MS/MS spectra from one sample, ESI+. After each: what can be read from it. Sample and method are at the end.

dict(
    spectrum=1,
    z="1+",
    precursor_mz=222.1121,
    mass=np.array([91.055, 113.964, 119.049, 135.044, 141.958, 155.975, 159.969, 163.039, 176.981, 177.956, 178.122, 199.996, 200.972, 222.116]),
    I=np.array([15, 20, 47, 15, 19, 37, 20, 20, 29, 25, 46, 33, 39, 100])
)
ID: Losses from the precursor: CO2 to 178.122, C3H9N to 163.039. By mass alone: 91.055 C7H7+. Possible markers: 91.055 (benzyl or tropylium). Observed at 3.1 min.

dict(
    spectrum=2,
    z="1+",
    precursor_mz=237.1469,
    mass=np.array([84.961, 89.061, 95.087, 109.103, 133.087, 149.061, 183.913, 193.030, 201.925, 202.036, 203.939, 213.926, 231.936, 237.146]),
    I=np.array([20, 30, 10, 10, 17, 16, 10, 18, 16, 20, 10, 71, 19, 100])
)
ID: By mass alone: 133.087 C6H13O3+, 95.087 C7H11+. Possible markers: 133.087 (polyethylene glycol unit). Observed at 3.1 min.

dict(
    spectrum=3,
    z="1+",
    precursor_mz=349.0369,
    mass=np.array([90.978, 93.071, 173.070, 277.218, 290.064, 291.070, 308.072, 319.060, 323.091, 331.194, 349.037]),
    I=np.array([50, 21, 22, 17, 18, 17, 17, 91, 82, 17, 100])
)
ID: The ion is C12H14KN4O4S+. Another ion of the same compound would help confirm this. Observed at 3.1 min.

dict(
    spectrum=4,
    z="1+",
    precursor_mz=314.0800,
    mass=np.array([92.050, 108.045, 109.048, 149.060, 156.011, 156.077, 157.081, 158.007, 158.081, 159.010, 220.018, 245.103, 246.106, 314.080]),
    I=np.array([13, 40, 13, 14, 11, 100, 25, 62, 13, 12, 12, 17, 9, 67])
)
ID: By mass alone: 92.050 C6H6N+. Ranked ion formulas (unconfirmed): C12H16N3O5S+ (score 0.37, explains 81%). Observed at 3.1 min.

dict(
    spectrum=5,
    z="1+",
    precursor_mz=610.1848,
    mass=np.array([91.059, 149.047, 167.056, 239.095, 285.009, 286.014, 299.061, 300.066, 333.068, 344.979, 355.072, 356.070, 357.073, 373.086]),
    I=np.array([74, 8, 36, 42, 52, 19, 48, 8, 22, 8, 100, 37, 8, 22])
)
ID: Likely siloxane background ion. Confidence 0.95. Observed at 3.1 min.

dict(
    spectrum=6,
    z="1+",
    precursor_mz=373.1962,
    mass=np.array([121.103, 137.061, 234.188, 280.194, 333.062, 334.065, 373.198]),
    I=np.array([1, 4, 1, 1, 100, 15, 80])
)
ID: Ion formula probably C20H30NaO5+. Another ion of the same compound would help confirm this. Some main peaks are unassigned, so the spectrum may be mixed. Observed at 3.1 min.

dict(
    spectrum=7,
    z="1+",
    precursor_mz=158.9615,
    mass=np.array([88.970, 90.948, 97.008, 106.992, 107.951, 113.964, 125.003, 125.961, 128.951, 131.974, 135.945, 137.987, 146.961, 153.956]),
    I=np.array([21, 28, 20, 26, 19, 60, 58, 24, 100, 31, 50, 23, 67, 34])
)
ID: Likely inorganic or metal-containing ion. Confidence 0.80. Observed at 3.1 min.

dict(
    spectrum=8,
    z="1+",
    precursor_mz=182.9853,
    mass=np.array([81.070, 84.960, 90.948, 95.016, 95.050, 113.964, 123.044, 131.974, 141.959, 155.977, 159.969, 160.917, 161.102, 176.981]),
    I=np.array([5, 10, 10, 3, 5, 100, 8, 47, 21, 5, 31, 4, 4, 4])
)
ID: Likely inorganic or metal-containing ion. Confidence 0.80. Observed at 3.2 min.

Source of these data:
Species named by the depositors: Homo sapiens
Mass spectrometer: Q Exactive
Preparation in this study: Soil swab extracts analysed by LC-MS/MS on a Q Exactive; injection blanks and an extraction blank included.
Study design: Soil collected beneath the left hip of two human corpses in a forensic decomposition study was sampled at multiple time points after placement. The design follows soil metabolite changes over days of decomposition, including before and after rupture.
Treatment: corpse decomposition
Material: soil beneath corpse left hip
Setting: pine forest
Health: post rupture
Time: 10 days since placement
Project: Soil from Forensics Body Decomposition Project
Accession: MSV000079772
